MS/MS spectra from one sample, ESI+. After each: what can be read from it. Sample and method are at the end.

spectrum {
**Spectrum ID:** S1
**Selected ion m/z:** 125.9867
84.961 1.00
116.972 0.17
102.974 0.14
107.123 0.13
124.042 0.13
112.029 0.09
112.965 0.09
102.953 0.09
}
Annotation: Reads as inorganic or metal-containing ion. Observed at 298 s.

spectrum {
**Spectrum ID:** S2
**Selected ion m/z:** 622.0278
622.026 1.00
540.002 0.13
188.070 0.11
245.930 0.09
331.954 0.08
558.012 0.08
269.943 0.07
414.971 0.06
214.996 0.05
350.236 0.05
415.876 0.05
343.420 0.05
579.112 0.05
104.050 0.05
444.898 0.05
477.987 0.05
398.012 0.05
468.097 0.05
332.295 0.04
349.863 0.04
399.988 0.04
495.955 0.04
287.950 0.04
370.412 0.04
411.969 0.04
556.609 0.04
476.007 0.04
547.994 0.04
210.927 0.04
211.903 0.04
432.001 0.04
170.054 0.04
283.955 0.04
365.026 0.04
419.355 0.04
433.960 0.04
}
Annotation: Neutral losses: CH2O2 + H2O to 558.012. No confident formula. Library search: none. Observed at 97 s.

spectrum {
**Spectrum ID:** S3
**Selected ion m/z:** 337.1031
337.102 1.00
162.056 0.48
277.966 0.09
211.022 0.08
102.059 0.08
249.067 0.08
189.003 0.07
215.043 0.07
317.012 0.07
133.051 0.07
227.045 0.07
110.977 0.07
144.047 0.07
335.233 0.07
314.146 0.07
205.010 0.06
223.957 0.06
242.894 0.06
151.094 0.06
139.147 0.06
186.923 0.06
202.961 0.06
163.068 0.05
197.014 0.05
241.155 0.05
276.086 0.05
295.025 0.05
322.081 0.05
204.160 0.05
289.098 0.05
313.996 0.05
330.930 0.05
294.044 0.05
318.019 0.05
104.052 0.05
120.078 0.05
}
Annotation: Neutral losses: CH4S to 289.098. Candidate ion formulas, none certain: C16H21N2O2S2+ 0.10. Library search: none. Observed at 106 s.

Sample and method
Source: Mus musculus
Instrument: Bruker impact HD (Q-TOF)
Preparation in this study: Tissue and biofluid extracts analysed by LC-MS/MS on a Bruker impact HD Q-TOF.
Treatment: saline (vehicle control)
Material: serum
Time: embryonic day 17.5
Study: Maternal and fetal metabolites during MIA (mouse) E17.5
Keywords: Microbiome, pregnancy, fetomaternal
